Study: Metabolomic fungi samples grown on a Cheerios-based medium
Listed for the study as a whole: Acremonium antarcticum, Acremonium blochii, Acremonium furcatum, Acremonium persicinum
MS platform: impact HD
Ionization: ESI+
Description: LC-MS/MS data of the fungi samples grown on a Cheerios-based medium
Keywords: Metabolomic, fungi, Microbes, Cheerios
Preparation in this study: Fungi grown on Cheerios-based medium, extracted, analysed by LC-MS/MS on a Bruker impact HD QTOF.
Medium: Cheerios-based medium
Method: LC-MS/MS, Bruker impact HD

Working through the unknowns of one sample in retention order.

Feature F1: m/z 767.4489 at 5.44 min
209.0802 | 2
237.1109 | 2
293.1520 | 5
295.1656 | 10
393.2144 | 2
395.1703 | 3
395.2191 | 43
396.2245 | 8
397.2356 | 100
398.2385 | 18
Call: Best ion formula, uncertain: C46H64NaO8+. This ion alone may not settle the call.
Fragment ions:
  m/z 293.1520 C18H22NaO2+
  m/z 395.2191 C23H32NaO4+
  m/z 397.2356 C23H34NaO4+

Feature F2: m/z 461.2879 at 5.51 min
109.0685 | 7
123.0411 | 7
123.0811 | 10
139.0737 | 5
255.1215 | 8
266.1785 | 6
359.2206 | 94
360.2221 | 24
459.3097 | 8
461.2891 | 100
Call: Best ion formula, uncertain: C25H42NaO6+.
Fragment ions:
  m/z 123.0811 C8H11O+
  m/z 139.0737 C6H12NaO2+
  m/z 255.1215 C11H20NaO5+
  m/z 359.2206 C20H32NaO4+
  m/z 461.2891 C25H42NaO6+ precursor

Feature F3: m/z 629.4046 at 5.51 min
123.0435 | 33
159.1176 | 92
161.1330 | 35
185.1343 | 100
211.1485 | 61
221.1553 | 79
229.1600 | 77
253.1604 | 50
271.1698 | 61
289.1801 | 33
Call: By mass alone: 161.1330 C12H17+, 159.1176 C12H15+.

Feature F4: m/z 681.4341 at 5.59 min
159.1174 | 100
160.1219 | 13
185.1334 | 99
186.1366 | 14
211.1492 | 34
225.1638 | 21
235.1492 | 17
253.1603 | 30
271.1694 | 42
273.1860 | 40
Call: By mass alone: 159.1174 C12H15+.

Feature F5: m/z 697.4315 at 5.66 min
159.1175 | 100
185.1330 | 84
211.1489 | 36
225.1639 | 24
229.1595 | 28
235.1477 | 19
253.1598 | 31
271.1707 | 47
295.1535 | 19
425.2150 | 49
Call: By mass alone: 159.1175 C12H15+.

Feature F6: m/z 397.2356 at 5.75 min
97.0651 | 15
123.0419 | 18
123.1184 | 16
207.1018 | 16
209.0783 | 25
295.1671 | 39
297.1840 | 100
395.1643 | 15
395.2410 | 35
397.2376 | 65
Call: Best ion formula, uncertain: C23H34NaO4+.
Fragment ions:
  m/z 97.0651 C6H9O+
  m/z 207.1018 C12H15O3+
  m/z 209.0783 C9H14NaO4+
  m/z 295.1671 C18H24NaO2+
  m/z 297.1840 C18H26NaO2+
  m/z 397.2376 C23H34NaO4+ precursor

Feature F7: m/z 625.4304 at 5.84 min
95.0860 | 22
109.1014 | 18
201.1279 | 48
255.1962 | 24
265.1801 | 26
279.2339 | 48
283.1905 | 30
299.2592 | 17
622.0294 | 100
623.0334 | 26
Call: By mass alone: 109.1014 C8H13+, 95.0860 C7H11+.

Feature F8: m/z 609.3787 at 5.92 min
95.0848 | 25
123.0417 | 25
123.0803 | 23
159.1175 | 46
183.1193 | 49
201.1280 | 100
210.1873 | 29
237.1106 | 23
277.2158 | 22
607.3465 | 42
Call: Best ion formula, uncertain: C35H54NaO7+.
Fragment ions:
  m/z 123.0803 C8H11O+
  m/z 159.1175 C12H15+
  m/z 201.1280 C14H17O+
  m/z 237.1106 C11H18NaO4+
  m/z 277.2158 C16H30NaO2+

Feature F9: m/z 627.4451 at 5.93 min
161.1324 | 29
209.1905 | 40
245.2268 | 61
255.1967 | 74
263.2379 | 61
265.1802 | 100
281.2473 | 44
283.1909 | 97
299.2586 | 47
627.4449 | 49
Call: By mass alone: 161.1324 C12H17+. Tentative formulas, best first: C42H59O4+, score 0.09.

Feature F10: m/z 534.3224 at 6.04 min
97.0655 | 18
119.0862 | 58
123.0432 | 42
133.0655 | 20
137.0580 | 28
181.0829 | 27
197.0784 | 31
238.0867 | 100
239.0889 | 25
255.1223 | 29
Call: By mass alone: 119.0862 C9H11+, 97.0655 C6H9O+.

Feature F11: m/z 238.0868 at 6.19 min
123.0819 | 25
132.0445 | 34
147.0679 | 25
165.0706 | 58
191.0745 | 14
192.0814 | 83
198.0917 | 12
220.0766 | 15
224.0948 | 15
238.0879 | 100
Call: Tentatively Viridicatin, Oc1nc2ccccc2c(-c2ccccc2)c1O (C15H11NO2, [M+H]+).
Possible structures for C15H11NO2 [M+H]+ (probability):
  Viridicatin, Oc1nc2ccccc2c(-c2ccccc2)c1O (61%)
  5-hydroxy-3-phenyl-1H-quinolin-2-one, O=c1[nH]c2cccc(O)c2cc1-c1ccccc1 (8%)
  3-hydroxy-2-phenyl-1H-quinolin-4-one, O=c1c(O)c(-c2ccccc2)[nH]c2ccccc12 (4%)
  other (27%)
Fragment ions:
  m/z 132.0445 C8H6NO+
  m/z 147.0679 C9H9NO+•
  m/z 165.0706 C13H9+
  m/z 191.0745 C14H9N+•
  m/z 192.0814 C14H10N+
  m/z 220.0766 C15H10NO+
  m/z 238.0879 C15H12NO2+ precursor

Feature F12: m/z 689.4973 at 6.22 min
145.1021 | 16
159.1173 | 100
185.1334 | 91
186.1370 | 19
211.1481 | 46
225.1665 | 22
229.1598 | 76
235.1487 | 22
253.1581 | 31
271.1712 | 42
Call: By mass alone: 159.1173 C12H15+, 145.1021 C11H13+.

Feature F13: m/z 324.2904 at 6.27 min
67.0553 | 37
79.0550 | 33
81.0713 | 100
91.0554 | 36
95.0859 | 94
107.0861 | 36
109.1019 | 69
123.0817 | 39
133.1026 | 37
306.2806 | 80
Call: Ion formula C20H38NO2+; adduct and structure open.
Fragment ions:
  m/z 67.0553 C5H7+
  m/z 79.0550 C6H7+
  m/z 91.0554 C7H7+
  m/z 95.0859 C7H11+
  m/z 107.0861 C8H11+
  m/z 109.1019 C8H13+
  m/z 123.0817 C8H11O+
  m/z 133.1026 C10H13+
  m/z 306.2806 C20H36NO+

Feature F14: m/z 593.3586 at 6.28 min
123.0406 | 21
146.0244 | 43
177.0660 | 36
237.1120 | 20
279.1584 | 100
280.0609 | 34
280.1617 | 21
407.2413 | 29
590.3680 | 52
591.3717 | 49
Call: Unknown.

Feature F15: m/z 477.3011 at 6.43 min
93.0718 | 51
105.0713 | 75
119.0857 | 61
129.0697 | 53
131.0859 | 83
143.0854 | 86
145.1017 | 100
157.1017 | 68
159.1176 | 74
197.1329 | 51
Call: Best ion formula, uncertain: C31H41O4+.
Fragment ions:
  m/z 119.0857 C9H11+
  m/z 129.0697 C10H9+
  m/z 131.0859 C10H11+
  m/z 143.0854 C11H11+
  m/z 145.1017 C11H13+
  m/z 157.1017 C12H13+
  m/z 159.1176 C12H15+
  m/z 197.1329 C15H17+

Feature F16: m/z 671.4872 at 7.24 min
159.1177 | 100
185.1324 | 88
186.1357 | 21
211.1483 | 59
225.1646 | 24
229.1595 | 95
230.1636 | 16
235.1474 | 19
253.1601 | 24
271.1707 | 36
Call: By mass alone: 159.1177 C12H15+.

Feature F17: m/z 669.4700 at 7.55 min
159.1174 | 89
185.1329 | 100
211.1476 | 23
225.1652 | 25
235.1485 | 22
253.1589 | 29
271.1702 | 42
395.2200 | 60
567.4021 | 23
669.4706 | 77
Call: By mass alone: 159.1174 C12H15+.

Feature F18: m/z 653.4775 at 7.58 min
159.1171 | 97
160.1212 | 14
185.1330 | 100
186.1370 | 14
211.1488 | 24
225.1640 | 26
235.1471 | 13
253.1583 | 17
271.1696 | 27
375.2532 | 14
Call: By mass alone: 159.1171 C12H15+.

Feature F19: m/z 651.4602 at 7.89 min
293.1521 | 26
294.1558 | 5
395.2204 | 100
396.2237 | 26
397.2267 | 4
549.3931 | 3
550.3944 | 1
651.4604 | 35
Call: Best ion formula, uncertain: C39H64NaO6+.
Fragment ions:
  m/z 293.1521 C18H22NaO2+
  m/z 395.2204 C23H32NaO4+
  m/z 651.4604 C39H64NaO6+ precursor

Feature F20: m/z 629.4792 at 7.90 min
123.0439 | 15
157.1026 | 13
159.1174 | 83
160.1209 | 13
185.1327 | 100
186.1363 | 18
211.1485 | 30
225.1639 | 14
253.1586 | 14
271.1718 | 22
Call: Best ion formula, uncertain: C39H65O6+.
Fragment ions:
  m/z 157.1026 C12H13+
  m/z 159.1174 C12H15+
  m/z 185.1327 C14H17+
  m/z 211.1485 C16H19+
  m/z 225.1639 C17H21+
  m/z 253.1586 C18H21O+
